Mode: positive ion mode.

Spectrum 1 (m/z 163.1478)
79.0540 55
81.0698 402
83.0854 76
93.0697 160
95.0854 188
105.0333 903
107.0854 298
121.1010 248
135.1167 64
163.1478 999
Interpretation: The ion is C12H19+. (p = 0.99). It comes off at 13.5 min.
Peaks: 79.0540 C6H7+ (loss of C6H12) | 81.0698 C6H9+ (loss of C6H10) | 83.0854 C6H11+ (loss of C6H8) | 93.0697 C7H9+ (loss of C5H10) | 95.0854 C7H11+ (loss of C5H8) | 107.0854 C8H11+ (loss of C4H8) | 121.1010 C9H13+ (loss of C3H6) | 135.1167 C10H15+ (loss of C2H4) | 163.1478 precursor

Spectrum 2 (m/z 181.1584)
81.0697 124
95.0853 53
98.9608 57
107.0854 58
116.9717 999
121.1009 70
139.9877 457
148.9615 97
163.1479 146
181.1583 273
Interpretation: The ion is C12H21O+. Some main peaks are unassigned, so the spectrum may be mixed. It comes off at 13.7 min.

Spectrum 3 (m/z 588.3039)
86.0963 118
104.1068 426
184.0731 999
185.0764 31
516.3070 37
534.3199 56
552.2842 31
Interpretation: By mass alone: 104.1068 C5H14NO+, 86.0963 C5H12N+. Commonly read as 104.1068 (choline), though other structures fit. Formula candidates: C27H47N3O9P+, score 0.09. It comes off at 13.7 min.

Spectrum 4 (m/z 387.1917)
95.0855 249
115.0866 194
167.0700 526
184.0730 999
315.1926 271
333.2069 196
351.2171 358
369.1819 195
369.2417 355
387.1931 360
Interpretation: Mass differences fit H2O to 369.1819. By mass alone: 115.0866 C5H11N2O+, 95.0855 C7H11+. It comes off at 13.5 min.

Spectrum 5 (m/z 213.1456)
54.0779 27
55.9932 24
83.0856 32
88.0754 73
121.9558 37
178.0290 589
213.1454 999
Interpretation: No annotation. It comes off at 13.7 min.

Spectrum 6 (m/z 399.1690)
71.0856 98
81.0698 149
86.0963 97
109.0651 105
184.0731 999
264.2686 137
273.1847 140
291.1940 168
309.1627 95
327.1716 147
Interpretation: By mass alone: 109.0651 C7H9O+, 86.0963 C5H12N+, 81.0698 C6H9+, 71.0856 C5H11+. It comes off at 13.7 min.

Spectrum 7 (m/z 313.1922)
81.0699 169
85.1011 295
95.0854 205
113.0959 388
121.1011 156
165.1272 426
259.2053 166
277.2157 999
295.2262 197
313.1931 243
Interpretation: Mass differences fit HCl to 277.2157. By mass alone: 165.1272 C11H17O+, 121.1011 C9H13+, 113.0959 C7H13O+, 95.0854 C7H11+, 85.1011 C6H13+, 81.0699 C6H9+. It comes off at 13.7 min.

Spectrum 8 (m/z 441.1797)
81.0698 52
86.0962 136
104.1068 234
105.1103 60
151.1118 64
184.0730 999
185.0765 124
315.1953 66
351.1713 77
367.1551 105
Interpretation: By mass alone: 151.1118 C10H15O+, 104.1068 C5H14NO+, 86.0962 C5H12N+, 81.0698 C6H9+. Commonly read as 104.1068 (choline), though other structures fit. It comes off at 13.7 min.

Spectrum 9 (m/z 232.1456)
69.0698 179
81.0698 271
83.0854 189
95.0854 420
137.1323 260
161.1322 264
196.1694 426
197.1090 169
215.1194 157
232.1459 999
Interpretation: Mass differences fit NH3 to 215.1194, H2O + NH3 to 197.1090, HCl to 196.1694. By mass alone: 161.1322 C12H17+, 137.1323 C10H17+, 95.0854 C7H11+, 83.0854 C6H11+, 81.0698 C6H9+, 69.0698 C5H9+. It comes off at 13.6 min.

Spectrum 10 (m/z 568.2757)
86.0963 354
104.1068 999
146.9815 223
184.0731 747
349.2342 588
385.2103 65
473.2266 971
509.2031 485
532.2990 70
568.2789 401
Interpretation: Mass differences fit C3H9N to 509.2031. By mass alone: 104.1068 C5H14NO+, 86.0963 C5H12N+. Commonly read as 104.1068 (choline), though other structures fit. It comes off at 13.5 min.

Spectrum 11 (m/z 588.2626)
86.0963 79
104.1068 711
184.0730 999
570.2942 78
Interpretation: By mass alone: 104.1068 C5H14NO+, 86.0963 C5H12N+. Commonly read as 104.1068 (choline), though other structures fit. Formula candidates: C27H42NO13+, score 0.19. It comes off at 13.5 min.

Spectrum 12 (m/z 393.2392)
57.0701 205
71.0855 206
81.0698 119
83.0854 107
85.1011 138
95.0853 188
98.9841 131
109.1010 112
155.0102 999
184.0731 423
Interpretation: Formula candidates: C19H38O6P+, score 0.71. The first would be C19H37O6P as [M+H]+. Assuming C19H38O6P+: peaks explained: 155.0102 C3H8O5P+, 109.1010 C8H13+, 98.9841 H4O4P+, 95.0853 C7H11+, 85.1011 C6H13+, 83.0854 C6H11+, 81.0698 C6H9+, 71.0855 C5H11+, 57.0701 C4H9+. It comes off at 13.7 min.

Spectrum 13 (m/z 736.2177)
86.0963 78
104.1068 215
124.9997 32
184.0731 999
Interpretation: By mass alone: 104.1068 C5H14NO+, 86.0963 C5H12N+. Commonly read as 104.1068 (choline), though other structures fit. It comes off at 13.6 min.

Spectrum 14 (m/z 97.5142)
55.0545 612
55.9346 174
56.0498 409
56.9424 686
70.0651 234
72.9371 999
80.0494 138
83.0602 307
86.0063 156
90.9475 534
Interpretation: Not annotated. It comes off at 13.6 min.

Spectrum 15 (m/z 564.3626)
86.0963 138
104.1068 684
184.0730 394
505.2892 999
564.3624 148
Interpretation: Ion formula probably C26H56NNaO8P+. (p = 0.50). It comes off at 13.5 min.
Peaks: 86.0963 C5H12N+ | 104.1068 C5H14NO+ | 505.2892 C23H47NaO8P+ (loss of C3H9N) | 564.3624 precursor

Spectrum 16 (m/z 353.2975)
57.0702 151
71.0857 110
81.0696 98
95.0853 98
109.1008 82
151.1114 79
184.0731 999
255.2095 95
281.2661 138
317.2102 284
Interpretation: By mass alone: 151.1114 C10H15O+, 109.1008 C8H13+, 95.0853 C7H11+, 81.0696 C6H9+, 71.0857 C5H11+, 57.0702 C4H9+. It comes off at 13.7 min.

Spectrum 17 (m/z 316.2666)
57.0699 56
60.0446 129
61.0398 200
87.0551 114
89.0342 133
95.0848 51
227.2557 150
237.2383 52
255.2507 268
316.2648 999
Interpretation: Ion formula probably C17H35N2O3+. The selected precursor is its M+1 isotope peak. (p = 0.62). It comes off at 13.6 min.

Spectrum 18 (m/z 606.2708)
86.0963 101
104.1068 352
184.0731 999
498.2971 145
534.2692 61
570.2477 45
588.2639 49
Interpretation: By mass alone: 104.1068 C5H14NO+, 86.0963 C5H12N+. Commonly read as 104.1068 (choline), though other structures fit. It comes off at 13.7 min.

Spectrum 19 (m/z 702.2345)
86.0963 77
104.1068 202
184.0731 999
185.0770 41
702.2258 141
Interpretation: Formula candidates: C34H39F2N3O9P+, score 0.81. The first would be C34H38F2N3O9P as [M+H]+. Assuming C34H39F2N3O9P+: fragment formulas: 104.1068 C5H14NO+, 86.0963 C5H12N+. It comes off at 13.6 min.

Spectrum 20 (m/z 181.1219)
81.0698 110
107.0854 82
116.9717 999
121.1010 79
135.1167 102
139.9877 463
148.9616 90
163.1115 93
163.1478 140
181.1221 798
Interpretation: The ion is C11H17O2+. This scan alone may not settle the call. Some main peaks are unassigned, so the spectrum may be mixed. It comes off at 13.7 min.

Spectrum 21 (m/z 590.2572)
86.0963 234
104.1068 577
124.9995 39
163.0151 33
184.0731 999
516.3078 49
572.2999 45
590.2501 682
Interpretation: By mass alone: 104.1068 C5H14NO+, 86.0963 C5H12N+. Commonly read as 104.1068 (choline), though other structures fit. It comes off at 13.6 min.

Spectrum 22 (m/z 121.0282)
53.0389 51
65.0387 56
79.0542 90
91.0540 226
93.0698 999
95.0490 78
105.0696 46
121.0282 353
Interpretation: The ion is C7H5O2+. Some main peaks are unassigned, so the spectrum may be mixed. It comes off at 13.6 min.

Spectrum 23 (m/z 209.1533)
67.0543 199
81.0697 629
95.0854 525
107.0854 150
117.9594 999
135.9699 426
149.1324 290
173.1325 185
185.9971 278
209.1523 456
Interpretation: The ion is C13H21O2+. (p = 0.99). It comes off at 13.6 min.
Peaks: 67.0543 C5H7+ | 81.0697 C6H9+ | 95.0854 C7H11+ | 107.0854 C8H11+ | 149.1324 C11H17+ (loss of C2H4O2) | 173.1325 C13H17+ (loss of 2 H2O) | 209.1523 precursor

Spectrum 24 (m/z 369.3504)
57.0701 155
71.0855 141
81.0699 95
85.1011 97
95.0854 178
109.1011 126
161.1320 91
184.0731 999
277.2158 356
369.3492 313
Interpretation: By mass alone: 161.1320 C12H17+, 109.1011 C8H13+, 95.0854 C7H11+, 85.1011 C6H13+, 81.0699 C6H9+, 71.0855 C5H11+, 57.0701 C4H9+. It comes off at 13.6 min.

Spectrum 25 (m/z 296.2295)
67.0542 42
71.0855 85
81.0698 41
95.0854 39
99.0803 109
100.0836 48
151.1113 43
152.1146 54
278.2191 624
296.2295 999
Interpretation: The ion is C18H31O3+. The selected precursor is its M+1 isotope peak. It comes off at 13.5 min.

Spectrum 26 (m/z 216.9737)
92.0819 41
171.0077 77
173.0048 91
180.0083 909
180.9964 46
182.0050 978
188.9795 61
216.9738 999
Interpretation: Reads as calcium adduct ion (CaC8H5N2OS+). (p = 0.60). It comes off at 13.6 min.

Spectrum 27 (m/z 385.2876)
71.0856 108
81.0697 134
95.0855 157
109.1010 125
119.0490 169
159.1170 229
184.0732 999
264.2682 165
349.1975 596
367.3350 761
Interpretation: By mass alone: 159.1170 C12H15+, 109.1010 C8H13+, 95.0855 C7H11+, 81.0697 C6H9+, 71.0856 C5H11+. It comes off at 13.7 min.

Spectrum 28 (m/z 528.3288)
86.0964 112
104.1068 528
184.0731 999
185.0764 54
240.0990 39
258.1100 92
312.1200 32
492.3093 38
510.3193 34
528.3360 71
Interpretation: A weak lead: LPC 16:0;O2, C24H50NO9P, [M+H]+. (p = 0.85). It comes off at 13.6 min.
Peaks: 86.0964 C5H12N+ | 104.1068 C5H14NO+ | 184.0731 C5H15NO4P+ | 258.1100 C8H21NO6P+

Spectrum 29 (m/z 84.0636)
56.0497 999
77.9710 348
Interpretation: Ion C4H7N2+, likely [M+H]+ of C4H6N2; structure open. The selected precursor is its M+1 isotope peak. (p = 0.81). It comes off at 13.6 min.

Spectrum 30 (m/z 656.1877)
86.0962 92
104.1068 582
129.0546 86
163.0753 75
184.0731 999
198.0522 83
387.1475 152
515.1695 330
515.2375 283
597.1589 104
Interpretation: Mass differences fit C2H8NO4P to 515.1695. By mass alone: 129.0546 C6H9O3+, 104.1068 C5H14NO+, 86.0962 C5H12N+. Commonly read as 104.1068 (choline), though other structures fit. It comes off at 13.6 min.

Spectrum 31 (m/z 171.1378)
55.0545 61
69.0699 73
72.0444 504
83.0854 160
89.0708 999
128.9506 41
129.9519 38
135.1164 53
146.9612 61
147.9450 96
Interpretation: Ion C10H19O2+, likely [M+H]+ of C10H18O2; structure open. It comes off at 13.6 min.

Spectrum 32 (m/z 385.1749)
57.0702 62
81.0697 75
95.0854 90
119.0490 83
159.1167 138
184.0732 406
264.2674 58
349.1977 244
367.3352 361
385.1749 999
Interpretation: Mass differences fit HCl to 349.1977. By mass alone: 159.1167 C12H15+, 95.0854 C7H11+, 81.0697 C6H9+, 57.0702 C4H9+. It comes off at 13.7 min.

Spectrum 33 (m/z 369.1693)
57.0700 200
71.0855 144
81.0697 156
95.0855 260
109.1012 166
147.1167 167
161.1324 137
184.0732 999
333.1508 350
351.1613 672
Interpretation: By mass alone: 161.1324 C12H17+, 147.1167 C11H15+, 109.1012 C8H13+, 95.0855 C7H11+, 81.0697 C6H9+, 71.0855 C5H11+, 57.0700 C4H9+. It comes off at 13.6 min.

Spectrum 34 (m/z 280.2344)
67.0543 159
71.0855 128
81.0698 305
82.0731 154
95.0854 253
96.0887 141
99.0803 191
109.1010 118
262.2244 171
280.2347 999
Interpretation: The ion is C18H31O2+. Likely class: Fatty Acyls. The selected precursor is its M+1 isotope peak. (p = 0.98). It comes off at 13.5 min.

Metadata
Species: Homo sapiens
Material: plasma
Method: LC-MS/MS positive, data-dependent MS2 setting IE2
Study: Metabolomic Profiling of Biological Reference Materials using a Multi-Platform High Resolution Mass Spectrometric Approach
